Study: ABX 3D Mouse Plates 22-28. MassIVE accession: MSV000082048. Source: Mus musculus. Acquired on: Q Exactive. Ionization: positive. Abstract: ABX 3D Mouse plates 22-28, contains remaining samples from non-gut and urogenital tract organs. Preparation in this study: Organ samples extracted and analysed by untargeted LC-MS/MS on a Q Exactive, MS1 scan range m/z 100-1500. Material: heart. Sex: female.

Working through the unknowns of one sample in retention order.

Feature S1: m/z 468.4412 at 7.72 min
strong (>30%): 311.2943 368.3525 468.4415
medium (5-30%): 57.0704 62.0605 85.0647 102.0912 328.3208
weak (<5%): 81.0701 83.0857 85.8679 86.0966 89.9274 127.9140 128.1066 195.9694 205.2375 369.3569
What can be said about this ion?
[M+H]+ of C29H57NO3; probably CCCCCCCCCCCCCCCCCC(=O)OCCN1C(C)(C)CC(O)CC1(C)C or a near isomer. Likely class: Fatty Acyls.
Candidates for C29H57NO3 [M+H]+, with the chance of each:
CCCCCCCCCCCCCCCCCC(=O)OCCN1C(C)(C)CC(O)CC1(C)C: 0.71
something else: 0.29
Annotated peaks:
57.0704 C4H9+
62.0605 C2H8NO+
81.0701 C6H9+
83.0857 C6H11+
85.0647 C5H9O+
86.0966 C5H12N+
102.0912 C5H12NO+
128.1066 C7H14NO+
311.2943 C20H39O2+
328.3208 C20H42NO2+
368.3525 C23H46NO2+
468.4415 C29H58NO3+ (precursor)

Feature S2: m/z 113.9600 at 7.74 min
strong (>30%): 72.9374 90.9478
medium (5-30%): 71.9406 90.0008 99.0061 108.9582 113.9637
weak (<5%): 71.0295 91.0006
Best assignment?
Reads as inorganic or metal-containing ion.

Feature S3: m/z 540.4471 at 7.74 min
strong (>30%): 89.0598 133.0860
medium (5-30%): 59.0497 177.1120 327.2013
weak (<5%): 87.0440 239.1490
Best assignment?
[M+NH4]+ of C28H58O8; a weak lead is CCCCCCCCCCCCCCOCCOCCOCCOCCOCCOCCOCCO or something close to it.
Candidates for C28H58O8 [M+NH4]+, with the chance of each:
CCCCCCCCCCCCCCOCCOCCOCCOCCOCCOCCOCCO: 0.60
something else: 0.40
Annotated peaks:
59.0497 C3H7O+
87.0440 C4H7O2+
327.2013 C14H31O8+

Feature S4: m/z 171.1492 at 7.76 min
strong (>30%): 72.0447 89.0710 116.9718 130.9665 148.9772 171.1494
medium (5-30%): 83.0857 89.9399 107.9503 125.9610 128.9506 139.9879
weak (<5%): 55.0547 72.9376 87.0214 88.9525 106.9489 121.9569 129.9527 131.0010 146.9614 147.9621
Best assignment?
[M+H]+ of C9H18N2O; a weak lead is 3-Cyclohexyl-1,1-dimethylurea, CN(C)C(=O)NC1CCCCC1 or something close to it.

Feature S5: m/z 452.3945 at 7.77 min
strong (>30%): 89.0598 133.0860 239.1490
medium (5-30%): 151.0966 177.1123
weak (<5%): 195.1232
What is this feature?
[M+NH4]+ of C24H50O6; probably CCCCCCCCCCCCCCOCCOCCOCCOCCOCCO or a near isomer. Likely class: Organooxygen compounds.
Candidates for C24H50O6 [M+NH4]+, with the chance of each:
CCCCCCCCCCCCCCOCCOCCOCCOCCOCCO: 0.75
something else: 0.25
Annotated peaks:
151.0966 C6H15O4+
195.1232 C8H19O5+
239.1490 C10H23O6+

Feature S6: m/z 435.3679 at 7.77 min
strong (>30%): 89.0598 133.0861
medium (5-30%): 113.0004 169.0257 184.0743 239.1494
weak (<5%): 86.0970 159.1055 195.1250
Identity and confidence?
[M+H]+ of C24H50O6; a weak lead is CCCCCCCCCCCCCCOCCOCCOCCOCCOCCO or something close to it.
Candidates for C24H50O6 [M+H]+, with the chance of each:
CCCCCCCCCCCCCCOCCOCCOCCOCCOCCO: 0.50
CCCCCCCCCCCCC(C)OCCOCCOCCOCCOCCO (in silico): 0.03
something else: 0.47
Annotated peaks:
239.1494 C10H23O6+

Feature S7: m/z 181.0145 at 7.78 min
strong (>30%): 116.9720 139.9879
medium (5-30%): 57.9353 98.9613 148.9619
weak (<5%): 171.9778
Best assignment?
Reads as inorganic or metal-containing ion.

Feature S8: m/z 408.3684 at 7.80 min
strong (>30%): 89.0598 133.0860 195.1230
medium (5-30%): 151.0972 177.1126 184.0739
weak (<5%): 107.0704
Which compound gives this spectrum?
[M+NH4]+ of C22H46O5; a weak lead is 2-[2-[2-(2-tetradecoxyethoxy)ethoxy]ethoxy]ethanol, CCCCCCCCCCCCCCOCCOCCOCCOCCO or something close to it. Likely class: Organooxygen compounds.
Candidates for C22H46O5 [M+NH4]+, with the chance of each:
2-[2-[2-(2-tetradecoxyethoxy)ethoxy]ethoxy]ethanol, CCCCCCCCCCCCCCOCCOCCOCCOCCO: 0.64
something else: 0.36
Annotated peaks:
107.0704 C4H11O3+
151.0972 C6H15O4+
195.1230 C8H19O5+

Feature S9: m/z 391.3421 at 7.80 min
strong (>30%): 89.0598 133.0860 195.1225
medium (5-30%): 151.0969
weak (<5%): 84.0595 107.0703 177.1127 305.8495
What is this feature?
[M+H]+ of C22H46O5; probably 2-[2-[2-(2-tetradecoxyethoxy)ethoxy]ethoxy]ethanol, CCCCCCCCCCCCCCOCCOCCOCCOCCO or a near isomer.
Candidates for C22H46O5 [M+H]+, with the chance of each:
2-[2-[2-(2-tetradecoxyethoxy)ethoxy]ethoxy]ethanol, CCCCCCCCCCCCCCOCCOCCOCCOCCO: 0.72
something else: 0.28
Annotated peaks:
107.0703 C4H11O3+
151.0969 C6H15O4+
195.1225 C8H19O5+

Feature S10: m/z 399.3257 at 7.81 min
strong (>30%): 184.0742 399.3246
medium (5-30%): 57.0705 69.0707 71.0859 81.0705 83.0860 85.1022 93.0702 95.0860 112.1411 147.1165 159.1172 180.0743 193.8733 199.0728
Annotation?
By mass alone: 159.1172 C12H15+, 147.1165 C11H15+, 95.0860 C7H11+, 93.0702 C7H9+, 83.0860 C6H11+, 81.0705 C6H9+, 71.0859 C5H11+, 57.0705 C4H9+. Formula: undetermined. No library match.

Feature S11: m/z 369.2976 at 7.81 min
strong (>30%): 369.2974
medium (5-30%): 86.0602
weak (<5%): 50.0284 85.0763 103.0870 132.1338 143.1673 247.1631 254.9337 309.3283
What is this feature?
Best ion formula, uncertain: C20H42NaO4+. Another ion of the same compound would help confirm this.

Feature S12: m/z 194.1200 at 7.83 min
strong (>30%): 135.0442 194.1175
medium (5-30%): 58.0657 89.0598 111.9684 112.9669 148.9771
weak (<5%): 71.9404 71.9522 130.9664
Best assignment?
C11H16NO2+; most likely C11H15NO2 as [M+H]+. No structure assigned.
Candidates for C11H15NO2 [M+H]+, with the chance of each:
Butyl 4-aminobenzoate, CCCCOC(=O)c1ccc(N)cc1: 0.34
pentyl pyridine-4-carboxylate, CCCCCOC(=O)c1ccncc1: 0.04
something else: 0.62
Annotated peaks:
58.0657 C3H8N+
135.0442 C8H7O2+
194.1175 C11H16NO2+ (precursor)

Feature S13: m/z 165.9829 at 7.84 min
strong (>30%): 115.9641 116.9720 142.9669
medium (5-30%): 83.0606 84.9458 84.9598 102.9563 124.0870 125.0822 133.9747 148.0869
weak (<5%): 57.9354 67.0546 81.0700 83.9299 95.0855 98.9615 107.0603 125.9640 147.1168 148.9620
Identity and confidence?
Reads as inorganic or metal-containing ion.

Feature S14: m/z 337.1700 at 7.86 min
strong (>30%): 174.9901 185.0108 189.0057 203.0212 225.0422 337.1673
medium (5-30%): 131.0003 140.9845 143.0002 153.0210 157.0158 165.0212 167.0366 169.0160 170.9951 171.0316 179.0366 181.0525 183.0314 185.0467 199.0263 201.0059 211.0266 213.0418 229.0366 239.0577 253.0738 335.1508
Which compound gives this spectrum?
Reads as nickel adduct ion (NiC15H35O2S+).

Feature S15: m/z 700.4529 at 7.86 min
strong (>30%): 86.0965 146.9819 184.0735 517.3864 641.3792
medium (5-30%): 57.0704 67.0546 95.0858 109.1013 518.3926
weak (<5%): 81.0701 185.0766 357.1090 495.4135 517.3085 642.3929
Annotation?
Tentatively the lipid PC 27:1;O (C35H68NO9P, [M+Na]+).
Annotated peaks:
57.0704 C4H9+
67.0546 C5H7+
81.0701 C6H9+
86.0965 C5H12N+
95.0858 C7H11+
109.1013 C8H13+
146.9819 C2H5NaO4P+
517.3864 C30H54NaO5+
641.3792 C32H59NaO9P+

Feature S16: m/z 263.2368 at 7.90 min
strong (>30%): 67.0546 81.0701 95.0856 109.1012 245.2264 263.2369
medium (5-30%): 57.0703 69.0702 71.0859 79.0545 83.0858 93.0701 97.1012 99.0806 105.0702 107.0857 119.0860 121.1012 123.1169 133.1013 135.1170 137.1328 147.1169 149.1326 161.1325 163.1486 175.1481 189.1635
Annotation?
Ion formula C18H31O+; adduct and structure open. Likely class: Fatty Acyls.
Annotated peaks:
57.0703 C4H9+
67.0546 C5H7+
69.0702 C5H9+
71.0859 C5H11+
79.0545 C6H7+
81.0701 C6H9+
83.0858 C6H11+
93.0701 C7H9+
95.0856 C7H11+
97.1012 C7H13+
99.0806 C6H11O+
105.0702 C8H9+
107.0857 C8H11+
109.1012 C8H13+
119.0860 C9H11+
121.1012 C9H13+
123.1169 C9H15+
133.1013 C10H13+
135.1170 C10H15+
137.1328 C10H17+
147.1169 C11H15+
149.1326 C11H17+
161.1325 C12H17+
163.1486 C12H19+
175.1481 C13H19+
189.1635 C14H21+
245.2264 C18H29+
263.2369 C18H31O+ (precursor)

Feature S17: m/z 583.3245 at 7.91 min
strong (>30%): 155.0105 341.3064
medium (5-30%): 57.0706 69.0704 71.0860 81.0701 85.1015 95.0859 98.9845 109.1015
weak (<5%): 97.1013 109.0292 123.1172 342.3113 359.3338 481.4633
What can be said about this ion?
Probably LPI 18:0, C27H53O12P, as [M+H-H2O]+.
Annotated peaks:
57.0706 C4H9+
69.0704 C5H9+
71.0860 C5H11+
81.0701 C6H9+
85.1015 C6H13+
95.0859 C7H11+
98.9845 H4O4P+
109.1015 C8H13+
155.0105 C3H8O5P+
341.3064 C21H41O3+

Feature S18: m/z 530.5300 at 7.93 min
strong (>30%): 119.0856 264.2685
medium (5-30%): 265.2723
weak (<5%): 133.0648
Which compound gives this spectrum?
Best ion formula, uncertain: C36H68NO+.
Annotated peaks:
119.0856 C9H11+
133.0648 C9H9O+
264.2685 C18H34N+

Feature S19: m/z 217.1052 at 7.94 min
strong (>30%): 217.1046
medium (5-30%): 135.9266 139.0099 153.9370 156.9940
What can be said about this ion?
Reads as inorganic or metal-containing ion. A better scan would help confirm this.
